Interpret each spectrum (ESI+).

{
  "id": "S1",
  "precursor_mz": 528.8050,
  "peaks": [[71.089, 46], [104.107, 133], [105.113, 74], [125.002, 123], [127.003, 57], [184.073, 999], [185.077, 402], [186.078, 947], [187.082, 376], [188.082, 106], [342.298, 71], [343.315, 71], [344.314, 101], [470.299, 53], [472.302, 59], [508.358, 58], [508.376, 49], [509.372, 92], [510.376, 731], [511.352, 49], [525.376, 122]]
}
Fragments with one fitting formula: 127.003 C5H3O4+, 105.113 C3H13N4+, 104.107 C5H14NO+. Formula: undetermined. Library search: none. RT = 148 s

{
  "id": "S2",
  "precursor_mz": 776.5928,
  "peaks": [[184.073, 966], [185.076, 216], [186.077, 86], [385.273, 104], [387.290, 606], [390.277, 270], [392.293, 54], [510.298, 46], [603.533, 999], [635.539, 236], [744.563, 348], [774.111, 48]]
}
Best ion formula, uncertain: C46H83NO6P+. Another ion of the same compound would help confirm this. (p = 0.58). RT = 426 s.
Peak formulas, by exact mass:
184.073 = C5H15NO4P+
387.290 = C25H39O3+
390.277 = C20H41NO4P+
510.298 = C27H45NO6P+

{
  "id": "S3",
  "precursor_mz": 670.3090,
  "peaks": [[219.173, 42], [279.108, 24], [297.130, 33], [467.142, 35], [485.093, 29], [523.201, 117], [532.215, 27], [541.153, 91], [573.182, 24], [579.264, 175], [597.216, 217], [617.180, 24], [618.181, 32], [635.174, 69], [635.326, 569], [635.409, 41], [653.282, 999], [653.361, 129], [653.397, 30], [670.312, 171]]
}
Losses from the precursor: NH3 to 653.282. Ranked ion formulas (unconfirmed): C36H45N3NaO8+ 0.32. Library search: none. RT = 227 s

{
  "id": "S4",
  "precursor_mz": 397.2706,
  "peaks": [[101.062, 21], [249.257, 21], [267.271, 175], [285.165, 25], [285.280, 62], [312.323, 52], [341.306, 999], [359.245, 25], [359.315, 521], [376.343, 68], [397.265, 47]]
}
Tentatively the lipid MG 18:0 (C21H42O4, [M+K]+). (p = 0.52). RT = 224 s.
Peak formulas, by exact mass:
285.280 = C18H37O2+ (loss of C3H5KO2)
341.306 = C21H41O3+ (loss of HKO)

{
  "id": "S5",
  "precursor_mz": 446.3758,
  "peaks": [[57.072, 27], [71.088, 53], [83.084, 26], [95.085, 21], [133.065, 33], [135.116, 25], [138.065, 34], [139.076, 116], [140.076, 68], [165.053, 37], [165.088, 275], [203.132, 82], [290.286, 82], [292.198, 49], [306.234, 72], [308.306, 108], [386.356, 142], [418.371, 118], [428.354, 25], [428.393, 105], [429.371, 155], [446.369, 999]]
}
Losses from the precursor: C2H4O2 to 386.356. Fragments with one fitting formula: 135.116 C10H15+, 95.085 C7H11+. Formula: undetermined. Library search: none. RT = 359 s

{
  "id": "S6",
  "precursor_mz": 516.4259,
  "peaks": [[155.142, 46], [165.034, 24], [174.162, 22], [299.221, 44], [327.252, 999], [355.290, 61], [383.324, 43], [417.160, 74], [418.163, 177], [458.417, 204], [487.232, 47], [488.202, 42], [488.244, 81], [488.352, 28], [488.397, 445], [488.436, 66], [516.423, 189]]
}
Losses from the precursor: C2H4 to 488.397. Ranked ion formulas (unconfirmed): C29H58NO6+ 0.55. Under C29H58NO6+: peaks explained: 488.397 C27H54NO6+, 327.252 C19H35O4+, 299.221 C17H31O4+, 155.142 C10H19O+. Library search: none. RT = 314 s

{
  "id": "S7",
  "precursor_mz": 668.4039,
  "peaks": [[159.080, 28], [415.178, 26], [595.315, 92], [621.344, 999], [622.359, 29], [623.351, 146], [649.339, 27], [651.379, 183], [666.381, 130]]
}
Losses from the precursor: NH3 to 651.379, C2H7N to 623.351. Formula: undetermined. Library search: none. RT = 326 s

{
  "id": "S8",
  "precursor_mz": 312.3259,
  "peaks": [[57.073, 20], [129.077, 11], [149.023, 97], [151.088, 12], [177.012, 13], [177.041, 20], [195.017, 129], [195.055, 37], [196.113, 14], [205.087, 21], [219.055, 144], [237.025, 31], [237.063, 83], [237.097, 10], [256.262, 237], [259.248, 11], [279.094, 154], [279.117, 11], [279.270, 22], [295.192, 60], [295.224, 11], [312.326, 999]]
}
Composition C20H42NO+; not identified further. This scan alone may not settle the call. RT = 223 s

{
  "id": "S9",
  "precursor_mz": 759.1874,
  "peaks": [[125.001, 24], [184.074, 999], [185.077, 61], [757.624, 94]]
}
Ranked ion formulas (unconfirmed): C37H36NaO16+ 0.20. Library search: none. RT = 407 s

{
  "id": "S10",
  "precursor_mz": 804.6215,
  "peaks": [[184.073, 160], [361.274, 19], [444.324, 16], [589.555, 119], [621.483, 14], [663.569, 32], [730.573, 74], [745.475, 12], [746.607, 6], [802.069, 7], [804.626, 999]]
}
Best ion formula, uncertain: C46H88NNaO6P+. Another ion of the same compound would help confirm this. (p = 0.84). RT = 451 s

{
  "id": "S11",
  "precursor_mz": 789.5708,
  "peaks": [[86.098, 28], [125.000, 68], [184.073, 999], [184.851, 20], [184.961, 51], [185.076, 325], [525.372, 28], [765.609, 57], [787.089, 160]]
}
Best ion formula, uncertain: C42H82N2O9P+. (p = 0.82). RT = 444 s.
Peak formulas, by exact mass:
125.000 = C2H6O4P+
184.073 = C5H15NO4P+

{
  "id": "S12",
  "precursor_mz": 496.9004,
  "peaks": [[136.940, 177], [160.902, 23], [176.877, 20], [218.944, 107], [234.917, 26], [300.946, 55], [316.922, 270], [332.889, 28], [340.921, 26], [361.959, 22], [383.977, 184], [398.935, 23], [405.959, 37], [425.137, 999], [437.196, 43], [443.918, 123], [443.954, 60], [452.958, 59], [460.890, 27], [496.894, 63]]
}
Reads as inorganic or metal-containing ion. (p = 0.80). RT = 29 s

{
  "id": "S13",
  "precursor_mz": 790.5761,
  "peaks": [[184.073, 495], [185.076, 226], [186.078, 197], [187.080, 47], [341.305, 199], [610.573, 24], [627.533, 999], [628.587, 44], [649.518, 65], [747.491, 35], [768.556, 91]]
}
Best ion formula, uncertain: C46H81NO7P+. (p = 0.61). RT = 423 s.
Peak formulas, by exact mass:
184.073 = C5H15NO4P+
186.078 = C8H12NO4+
341.305 = C21H41O3+
627.533 = C41H71O4+ (loss of C5H10NO3P)

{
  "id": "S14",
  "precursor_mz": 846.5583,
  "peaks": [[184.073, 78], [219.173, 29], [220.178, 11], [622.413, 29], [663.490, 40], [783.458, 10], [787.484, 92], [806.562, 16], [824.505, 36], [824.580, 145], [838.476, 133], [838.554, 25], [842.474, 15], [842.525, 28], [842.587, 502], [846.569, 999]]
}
Best ion formula, uncertain: C46H82NNaO9P+. Another ion of the same compound would help confirm this. RT = 322 s

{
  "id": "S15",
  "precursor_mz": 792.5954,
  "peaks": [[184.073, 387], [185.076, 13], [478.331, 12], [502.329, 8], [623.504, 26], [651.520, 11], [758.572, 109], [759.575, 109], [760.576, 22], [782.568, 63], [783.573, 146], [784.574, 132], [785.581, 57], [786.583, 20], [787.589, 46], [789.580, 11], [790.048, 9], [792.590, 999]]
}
Probably PC O-38:6, C46H82NO7P, as [M+H]+. RT = 378 s

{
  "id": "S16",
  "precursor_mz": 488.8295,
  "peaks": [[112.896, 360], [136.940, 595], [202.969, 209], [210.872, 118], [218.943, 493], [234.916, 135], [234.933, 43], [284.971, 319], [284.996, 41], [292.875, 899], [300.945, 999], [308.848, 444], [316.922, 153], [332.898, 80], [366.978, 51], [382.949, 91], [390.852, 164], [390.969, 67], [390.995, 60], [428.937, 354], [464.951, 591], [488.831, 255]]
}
Reads as inorganic or metal-containing ion. (p = 0.80). RT = 25 s

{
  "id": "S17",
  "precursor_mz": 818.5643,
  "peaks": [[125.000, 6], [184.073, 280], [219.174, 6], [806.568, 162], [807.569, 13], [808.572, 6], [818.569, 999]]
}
Best ion formula, uncertain: C47H81NO8P+. This scan alone may not settle the call. (p = 0.59). RT = 357 s.
Peak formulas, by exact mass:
184.073 = C5H15NO4P+
818.569 = C47H81NO8P+ precursor

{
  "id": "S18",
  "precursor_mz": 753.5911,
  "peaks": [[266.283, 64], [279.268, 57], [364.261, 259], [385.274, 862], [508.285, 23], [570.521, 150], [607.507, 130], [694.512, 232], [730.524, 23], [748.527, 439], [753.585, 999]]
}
Tentatively the lipid SM 36:1;O2 (C41H83N2O6P, [M+Na]+). (p = 0.65). RT = 397 s.
Peak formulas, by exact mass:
266.283 = C18H36N+
279.268 = C19H35O+
694.512 = C38H74NNaO6P+ (loss of C3H9N)
753.585 = C41H83N2NaO6P+ precursor

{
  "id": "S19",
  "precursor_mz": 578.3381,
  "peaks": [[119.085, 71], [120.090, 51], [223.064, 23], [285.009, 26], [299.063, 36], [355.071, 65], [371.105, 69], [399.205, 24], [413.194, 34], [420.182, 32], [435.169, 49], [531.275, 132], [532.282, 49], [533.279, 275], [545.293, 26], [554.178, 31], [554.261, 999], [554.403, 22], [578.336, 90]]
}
Losses from the precursor: C2H7N to 533.279. Fragments with one fitting formula: 119.085 C9H11+. Formula: undetermined. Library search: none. RT = 186 s

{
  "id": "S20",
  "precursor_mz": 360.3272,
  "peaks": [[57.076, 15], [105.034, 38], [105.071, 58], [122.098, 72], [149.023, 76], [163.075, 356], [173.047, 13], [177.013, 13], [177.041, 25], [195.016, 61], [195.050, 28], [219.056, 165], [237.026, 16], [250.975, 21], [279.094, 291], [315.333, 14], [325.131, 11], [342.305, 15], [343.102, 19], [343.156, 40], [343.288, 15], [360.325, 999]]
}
Best ion formula, uncertain: C24H42NO+. This scan alone may not settle the call. RT = 236 s

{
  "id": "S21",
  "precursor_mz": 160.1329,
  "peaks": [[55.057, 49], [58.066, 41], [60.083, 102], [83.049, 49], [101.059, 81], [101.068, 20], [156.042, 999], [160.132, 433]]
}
Best ion formula, uncertain: C8H18NO2+. Some main peaks are unassigned, so the spectrum may be mixed. RT = 22 s

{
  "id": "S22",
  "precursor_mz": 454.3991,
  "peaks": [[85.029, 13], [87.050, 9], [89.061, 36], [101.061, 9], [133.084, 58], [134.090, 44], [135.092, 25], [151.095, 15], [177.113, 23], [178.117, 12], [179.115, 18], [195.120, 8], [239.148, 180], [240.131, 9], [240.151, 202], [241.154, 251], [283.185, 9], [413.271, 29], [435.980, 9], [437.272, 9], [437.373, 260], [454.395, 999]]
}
Losses from the precursor: NH3 to 437.373. Fragments with one fitting formula: 85.029 C4H5O2+. Formula: undetermined. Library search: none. RT = 157 s

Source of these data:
Source: Mus musculus
Preparation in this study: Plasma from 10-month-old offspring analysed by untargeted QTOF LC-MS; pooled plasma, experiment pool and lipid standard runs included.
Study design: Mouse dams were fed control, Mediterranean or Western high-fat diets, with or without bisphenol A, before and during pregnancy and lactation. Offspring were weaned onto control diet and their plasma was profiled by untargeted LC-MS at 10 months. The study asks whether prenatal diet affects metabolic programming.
Time: 10 months
Material: plasma
Treatment: maternal Western diet plus BPA
Title: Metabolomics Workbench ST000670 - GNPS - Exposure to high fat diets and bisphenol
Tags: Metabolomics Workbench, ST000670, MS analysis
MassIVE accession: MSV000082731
